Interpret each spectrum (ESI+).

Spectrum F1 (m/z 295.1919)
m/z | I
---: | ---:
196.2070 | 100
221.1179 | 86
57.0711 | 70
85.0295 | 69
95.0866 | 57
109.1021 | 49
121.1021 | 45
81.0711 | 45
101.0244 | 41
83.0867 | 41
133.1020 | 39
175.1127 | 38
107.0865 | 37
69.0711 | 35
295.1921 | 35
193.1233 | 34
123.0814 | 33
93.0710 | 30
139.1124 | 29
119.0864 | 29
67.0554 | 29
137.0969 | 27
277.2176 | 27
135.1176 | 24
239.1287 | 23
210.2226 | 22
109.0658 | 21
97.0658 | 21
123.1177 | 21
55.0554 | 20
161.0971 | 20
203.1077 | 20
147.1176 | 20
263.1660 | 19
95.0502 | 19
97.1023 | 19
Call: The ion is C17H27O4+. It comes off at 582 s.
Assigned peaks: 55.0554 = C4H7+; 57.0711 = C4H9+; 67.0554 = C5H7+; 69.0711 = C5H9+; 81.0711 = C6H9+; 83.0867 = C6H11+; 85.0295 = C4H5O2+; 93.0710 = C7H9+; 95.0502 = C6H7O+; 95.0866 = C7H11+; 97.0658 = C6H9O+; 97.1023 = C7H13+; 101.0244 = C4H5O3+; 107.0865 = C8H11+; 109.0658 = C7H9O+; 109.1021 = C8H13+; 119.0864 = C9H11+; 123.1177 = C9H15+; 135.1176 = C10H15+; 137.0969 = C9H13O+; 139.1124 = C9H15O+; 147.1176 = C11H15+; 161.0971 = C11H13O+; 175.1127 = C12H15O+; 193.1233 = C12H17O2+; 221.1179 = C13H17O3+ (C4H10O lost); 239.1287 = C13H19O4+ (C4H8 lost); 263.1660 = C16H23O3+ (CH4O lost); 295.1921 = C17H27O4+ (precursor)

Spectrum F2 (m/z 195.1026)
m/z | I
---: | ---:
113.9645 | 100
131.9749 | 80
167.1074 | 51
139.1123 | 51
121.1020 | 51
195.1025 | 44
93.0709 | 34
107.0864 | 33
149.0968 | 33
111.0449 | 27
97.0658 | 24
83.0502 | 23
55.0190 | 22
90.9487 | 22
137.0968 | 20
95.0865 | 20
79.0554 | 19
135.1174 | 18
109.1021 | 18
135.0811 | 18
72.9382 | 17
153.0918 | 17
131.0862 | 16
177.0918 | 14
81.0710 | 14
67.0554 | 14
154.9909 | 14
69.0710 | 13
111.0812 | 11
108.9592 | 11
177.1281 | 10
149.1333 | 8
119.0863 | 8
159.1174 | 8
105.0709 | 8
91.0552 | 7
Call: The ion is C11H15O3+. It comes off at 583 s.
Assigned peaks: 55.0190 = C3H3O+; 67.0554 = C5H7+; 69.0710 = C5H9+; 79.0554 = C6H7+; 81.0710 = C6H9+; 83.0502 = C5H7O+; 91.0552 = C7H7+; 93.0709 = C7H9+; 95.0865 = C7H11+; 97.0658 = C6H9O+ (C5H6O2 lost); 105.0709 = C8H9+ (C3H6O3 lost); 107.0864 = C8H11+ (C3H4O3 lost); 109.1021 = C8H13+ (C3H2O3 lost); 111.0449 = C6H7O2+ (C5H8O lost); 111.0812 = C7H11O+ (C4H4O2 lost); 119.0863 = C9H11+ (C2H4O3 lost); 131.0862 = C10H11+ (CH2O2 + H2O lost); 137.0968 = C9H13O+ (C2H2O2 lost); 139.1123 = C9H15O+ (C2O2 lost); 149.0968 = C10H13O+ (CH2O2 lost); 153.0918 = C9H13O2+ (C2H2O lost); 167.1074 = C10H15O2+ (CO lost); 177.0918 = C11H13O2+ (H2O lost); 195.1025 = C11H15O3+ (precursor)

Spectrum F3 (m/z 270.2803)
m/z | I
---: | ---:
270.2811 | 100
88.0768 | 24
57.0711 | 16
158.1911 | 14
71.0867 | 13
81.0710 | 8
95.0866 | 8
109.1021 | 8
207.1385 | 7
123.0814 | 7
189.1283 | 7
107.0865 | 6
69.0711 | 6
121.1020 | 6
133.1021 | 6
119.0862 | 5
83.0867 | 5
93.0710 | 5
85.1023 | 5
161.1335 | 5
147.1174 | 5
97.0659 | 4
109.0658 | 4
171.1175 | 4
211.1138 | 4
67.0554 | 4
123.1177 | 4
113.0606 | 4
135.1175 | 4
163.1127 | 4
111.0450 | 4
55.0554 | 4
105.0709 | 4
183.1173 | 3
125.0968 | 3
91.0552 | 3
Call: Tentative composition C17H36NO+. It comes off at 582 s.
Assigned peaks: 55.0554 = C4H7+; 57.0711 = C4H9+; 67.0554 = C5H7+; 69.0711 = C5H9+; 71.0867 = C5H11+; 81.0710 = C6H9+; 83.0867 = C6H11+; 85.1023 = C6H13+; 88.0768 = C4H10NO+; 93.0710 = C7H9+; 95.0866 = C7H11+; 97.0659 = C6H9O+; 107.0865 = C8H11+; 109.1021 = C8H13+; 123.1177 = C9H15+; 125.0968 = C8H13O+; 135.1175 = C10H15+; 158.1911 = C10H24N+; 270.2811 = C17H36NO+ (precursor)

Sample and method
Listed for the study as a whole: Synechococcus, environmental samples
MS platform: Q Exactive
Method: Pos mode, MS2
Data set: Dissolved organic matter and algal extract Interlab Study 2021
Repository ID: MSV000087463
